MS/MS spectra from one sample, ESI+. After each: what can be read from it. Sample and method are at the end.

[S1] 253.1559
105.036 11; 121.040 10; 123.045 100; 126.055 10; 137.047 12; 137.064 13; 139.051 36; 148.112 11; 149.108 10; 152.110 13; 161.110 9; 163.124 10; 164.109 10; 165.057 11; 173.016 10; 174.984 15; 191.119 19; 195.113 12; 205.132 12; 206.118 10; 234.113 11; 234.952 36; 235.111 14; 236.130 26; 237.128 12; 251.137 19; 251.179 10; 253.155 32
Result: Best ion formula, uncertain: C13H21N2O3+. RT = 0.5 min.
Annotated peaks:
253.155 C13H21N2O3+ precursor
236.130 C13H18NO3+ loss of NH3
206.118 C12H16NO2+ loss of CH5NO
195.113 C10H15N2O2+ loss of C3H6O
191.119 C11H15N2O+ loss of C2H6O2
165.057 C9H9O3+ loss of C4H12N2
164.109 C10H14NO+ loss of C3H7NO2
163.124 C10H15N2+ loss of C3H6O3
161.110 C10H13N2+ loss of C3H8O3
149.108 C9H13N2+ loss of C4H8O3
148.112 C10H14N+ loss of C3H7NO3
139.051 C6H7N2O2+ loss of C7H14O
126.055 C6H8NO2+ loss of C7H13NO
123.045 C7H7O2+ loss of C6H14N2O
121.040 C6H5N2O+ loss of C7H16O2
Structure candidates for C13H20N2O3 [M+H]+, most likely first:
14% N-(4-aminobutyl)-3-(3,4-dihydroxyphenyl)propanimidic acid, NCCCCNC(=O)CCc1ccc(O)c(O)c1
86% other

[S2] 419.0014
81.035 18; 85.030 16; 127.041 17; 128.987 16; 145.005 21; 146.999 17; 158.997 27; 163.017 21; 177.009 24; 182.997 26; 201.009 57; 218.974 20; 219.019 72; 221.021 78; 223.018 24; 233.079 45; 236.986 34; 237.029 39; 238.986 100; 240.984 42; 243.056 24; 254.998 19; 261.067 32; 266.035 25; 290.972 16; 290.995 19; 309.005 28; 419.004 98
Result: Best ion formula, uncertain: C12H19Cl3NaO8+. A better scan would help confirm this. RT = 2.6 min.
Annotated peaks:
419.004 C12H19Cl3NaO8+ precursor
309.005 C9H16Cl3O5+ loss of C3H3NaO3
290.995 C9H14Cl3O4+ loss of C3H5NaO4
261.067 C9H19Cl2O4+ loss of C3ClNaO4
243.056 C9H17Cl2O3+ loss of C3H2ClNaO5
240.984 C11H7Cl2O2+ loss of CH12ClNaO6
223.018 C11H8ClO3+ loss of CH11Cl2NaO5
128.987 C3H7Cl2O+
127.041 C6H7O3+
85.030 C4H5O2+
81.035 C5H5O+
Structure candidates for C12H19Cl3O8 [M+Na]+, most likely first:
22% Sucralose, OCC1OC(OC2(CCl)OC(CCl)C(O)C2O)C(O)C(O)C1Cl
7% OCC1(OC2OC(CCl)C(Cl)C(O)C2O)OC(CCl)C(O)C1O
5% OCC1OC(CCl)(OC2OC(CCl)C(Cl)C(O)C2O)C(O)C1O
5% OC1C(CCl)OC(OC2(CCl)OC(CCl)C(O)C2O)C(O)C1O
61% other

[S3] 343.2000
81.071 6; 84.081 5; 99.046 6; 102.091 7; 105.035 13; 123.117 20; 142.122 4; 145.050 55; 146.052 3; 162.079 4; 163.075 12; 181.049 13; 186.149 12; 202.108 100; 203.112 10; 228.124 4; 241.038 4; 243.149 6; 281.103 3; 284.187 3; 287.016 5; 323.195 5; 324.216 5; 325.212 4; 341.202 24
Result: Low-mass fragments fit 99.046 C5H7O2+, 84.081 C5H10N+. No formula scored well. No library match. RT = 2.9 min

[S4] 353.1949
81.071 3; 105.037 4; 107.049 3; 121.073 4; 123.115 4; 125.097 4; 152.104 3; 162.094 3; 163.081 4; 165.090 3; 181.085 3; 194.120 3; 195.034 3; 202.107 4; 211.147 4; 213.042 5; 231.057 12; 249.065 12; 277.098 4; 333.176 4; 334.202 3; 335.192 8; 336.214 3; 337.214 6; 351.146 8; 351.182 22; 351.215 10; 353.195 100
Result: Low-mass fragments fit 81.071 C6H9+. No formula scored well. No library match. RT = 2.9 min

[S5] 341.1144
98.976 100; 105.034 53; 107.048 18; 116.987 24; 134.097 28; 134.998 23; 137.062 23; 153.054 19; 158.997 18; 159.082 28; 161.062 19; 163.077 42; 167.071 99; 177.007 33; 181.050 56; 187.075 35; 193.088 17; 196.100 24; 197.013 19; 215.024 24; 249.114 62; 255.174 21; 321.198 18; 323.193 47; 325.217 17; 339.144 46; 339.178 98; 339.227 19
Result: No formula scored well. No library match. RT = 3.1 min

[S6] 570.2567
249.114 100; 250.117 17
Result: [M+NH4]+ of C27H36O12; probably Lyoniside, COc1cc(C2c3c(cc(OC)c(O)c3OC)CC(CO)C2COC2OCC(O)C(O)C2O)cc(OC)c1O or a near isomer. This ion alone may not settle the call. RT = 3.3 min.
Annotated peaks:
249.114 C14H17O4+

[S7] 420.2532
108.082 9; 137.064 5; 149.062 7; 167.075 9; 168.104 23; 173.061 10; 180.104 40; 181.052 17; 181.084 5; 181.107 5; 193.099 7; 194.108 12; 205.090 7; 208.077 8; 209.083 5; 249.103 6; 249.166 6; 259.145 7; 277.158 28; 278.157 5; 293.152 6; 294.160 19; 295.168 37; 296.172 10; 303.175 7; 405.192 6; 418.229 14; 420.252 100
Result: Low-mass fragments fit 108.082 C7H10N+. Ranked ion formulas (unconfirmed): C19H38N3O5S+, score 0.21; C22H34N3O5+, score 0.14. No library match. RT = 3.6 min

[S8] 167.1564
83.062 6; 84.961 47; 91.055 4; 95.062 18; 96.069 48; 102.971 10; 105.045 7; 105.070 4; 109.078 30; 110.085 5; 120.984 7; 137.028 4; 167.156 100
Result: Low-mass fragments fit 109.078 C6H9N2+, 95.062 C5H7N2+, 83.062 C4H7N2+. No formula scored well. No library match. RT = 3.6 min

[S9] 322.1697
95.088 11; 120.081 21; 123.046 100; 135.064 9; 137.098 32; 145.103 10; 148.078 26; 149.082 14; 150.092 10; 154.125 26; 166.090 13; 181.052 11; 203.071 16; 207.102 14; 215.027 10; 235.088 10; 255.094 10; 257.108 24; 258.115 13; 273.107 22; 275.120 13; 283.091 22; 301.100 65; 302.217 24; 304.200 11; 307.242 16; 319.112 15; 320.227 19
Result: Low-mass fragments fit 154.125 C9H16NO+, 95.088 C7H11+. No formula scored well. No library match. RT = 3.8 min

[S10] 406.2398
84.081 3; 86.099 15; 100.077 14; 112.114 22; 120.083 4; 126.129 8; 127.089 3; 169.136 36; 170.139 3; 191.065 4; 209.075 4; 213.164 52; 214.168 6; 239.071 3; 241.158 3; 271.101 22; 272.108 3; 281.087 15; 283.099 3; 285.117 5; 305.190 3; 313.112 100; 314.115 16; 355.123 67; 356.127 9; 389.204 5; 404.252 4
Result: Low-mass fragments fit 169.136 C9H17N2O+, 126.129 C8H16N+, 112.114 C7H14N+, 86.099 C5H12N+. Commonly read as 86.099 (leucine or isoleucine immonium), though other structures fit. No formula scored well. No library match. RT = 3.8 min

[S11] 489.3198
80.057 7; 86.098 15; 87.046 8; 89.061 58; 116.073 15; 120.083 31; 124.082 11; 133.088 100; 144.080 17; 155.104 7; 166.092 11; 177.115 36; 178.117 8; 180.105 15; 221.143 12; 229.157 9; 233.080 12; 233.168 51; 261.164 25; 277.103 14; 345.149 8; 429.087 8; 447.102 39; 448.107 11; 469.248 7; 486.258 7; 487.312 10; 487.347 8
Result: Low-mass fragments fit 89.061 C4H9O2+, 87.046 C4H7O2+, 86.098 C5H12N+. Commonly read as 89.061 (polyethylene glycol unit), though other structures fit. No formula scored well. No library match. RT = 3.8 min

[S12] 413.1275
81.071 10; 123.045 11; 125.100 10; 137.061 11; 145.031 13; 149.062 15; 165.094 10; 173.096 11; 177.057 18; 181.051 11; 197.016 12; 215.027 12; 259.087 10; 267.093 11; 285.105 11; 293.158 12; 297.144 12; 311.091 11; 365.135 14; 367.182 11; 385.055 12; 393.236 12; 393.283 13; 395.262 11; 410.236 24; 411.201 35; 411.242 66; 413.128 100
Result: Best ion formula, uncertain: C20H22NaO8+. This ion alone may not settle the call. RT = 3.8 min

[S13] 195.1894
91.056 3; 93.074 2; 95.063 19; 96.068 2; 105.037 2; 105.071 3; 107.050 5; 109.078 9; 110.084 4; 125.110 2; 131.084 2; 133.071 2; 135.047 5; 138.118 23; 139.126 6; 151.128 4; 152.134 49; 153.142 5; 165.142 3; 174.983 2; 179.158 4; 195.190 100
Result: Mass differences fit C4H8 to 139.126. Low-mass fragments fit 109.078 C6H9N2+, 95.063 C5H7N2+. No formula scored well. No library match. RT = 3.9 min

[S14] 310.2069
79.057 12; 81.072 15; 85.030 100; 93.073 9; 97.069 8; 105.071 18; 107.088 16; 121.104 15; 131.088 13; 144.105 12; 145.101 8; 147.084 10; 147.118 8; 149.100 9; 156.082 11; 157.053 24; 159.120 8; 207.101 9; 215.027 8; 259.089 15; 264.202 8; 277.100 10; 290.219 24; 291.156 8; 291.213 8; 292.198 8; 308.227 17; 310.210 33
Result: Low-mass fragments fit 144.105 C7H14NO2+, 121.104 C9H13+, 85.030 C4H5O2+, 79.057 C6H7+. Ranked ion formulas (unconfirmed): C14H32NO4S+, score 0.14. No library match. RT = 3.9 min

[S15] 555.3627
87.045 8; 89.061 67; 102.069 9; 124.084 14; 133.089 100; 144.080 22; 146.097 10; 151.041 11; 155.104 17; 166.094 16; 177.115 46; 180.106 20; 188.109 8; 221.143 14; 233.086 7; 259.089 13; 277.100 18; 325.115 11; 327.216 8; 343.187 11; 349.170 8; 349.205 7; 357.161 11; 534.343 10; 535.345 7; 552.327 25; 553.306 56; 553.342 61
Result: Low-mass fragments fit 89.061 C4H9O2+, 87.045 C4H7O2+. Commonly read as 89.061 (polyethylene glycol unit), though other structures fit. No formula scored well. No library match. RT = 4.0 min

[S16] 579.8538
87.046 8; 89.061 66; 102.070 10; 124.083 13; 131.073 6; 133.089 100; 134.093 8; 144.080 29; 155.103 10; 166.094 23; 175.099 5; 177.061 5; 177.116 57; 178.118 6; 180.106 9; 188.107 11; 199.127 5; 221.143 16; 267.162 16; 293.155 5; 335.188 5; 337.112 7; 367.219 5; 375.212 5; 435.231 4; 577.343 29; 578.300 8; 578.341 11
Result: Low-mass fragments fit 89.061 C4H9O2+, 87.046 C4H7O2+. Commonly read as 89.061 (polyethylene glycol unit), though other structures fit. No formula scored well. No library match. RT = 4.0 min

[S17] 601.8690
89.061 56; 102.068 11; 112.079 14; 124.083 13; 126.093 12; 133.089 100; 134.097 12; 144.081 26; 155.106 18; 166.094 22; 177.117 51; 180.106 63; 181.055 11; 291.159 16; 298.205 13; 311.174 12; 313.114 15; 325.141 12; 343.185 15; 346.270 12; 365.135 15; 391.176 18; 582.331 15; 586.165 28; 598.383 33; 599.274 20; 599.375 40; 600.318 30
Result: Low-mass fragments fit 89.061 C4H9O2+. Commonly read as 89.061 (polyethylene glycol unit), though other structures fit. No formula scored well. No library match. RT = 4.1 min

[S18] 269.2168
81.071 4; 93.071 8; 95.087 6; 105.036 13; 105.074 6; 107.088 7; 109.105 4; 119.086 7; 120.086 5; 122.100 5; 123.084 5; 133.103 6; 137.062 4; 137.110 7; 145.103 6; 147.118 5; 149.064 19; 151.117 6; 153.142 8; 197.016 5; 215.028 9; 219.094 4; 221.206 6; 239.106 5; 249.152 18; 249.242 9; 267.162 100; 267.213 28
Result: Low-mass fragments fit 107.088 C8H11+. No formula scored well. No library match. RT = 4.1 min

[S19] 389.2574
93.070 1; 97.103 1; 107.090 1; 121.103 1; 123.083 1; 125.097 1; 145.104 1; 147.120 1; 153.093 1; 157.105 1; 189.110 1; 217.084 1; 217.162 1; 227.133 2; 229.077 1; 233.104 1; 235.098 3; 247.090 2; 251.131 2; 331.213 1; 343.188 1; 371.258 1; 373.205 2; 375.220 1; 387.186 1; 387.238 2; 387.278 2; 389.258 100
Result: Low-mass fragments fit 121.103 C9H13+, 97.103 C7H13+. No formula scored well. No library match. RT = 4.2 min

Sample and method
Organism or sample type: Homo sapiens
Instrument: impact
Material: Urine
Method: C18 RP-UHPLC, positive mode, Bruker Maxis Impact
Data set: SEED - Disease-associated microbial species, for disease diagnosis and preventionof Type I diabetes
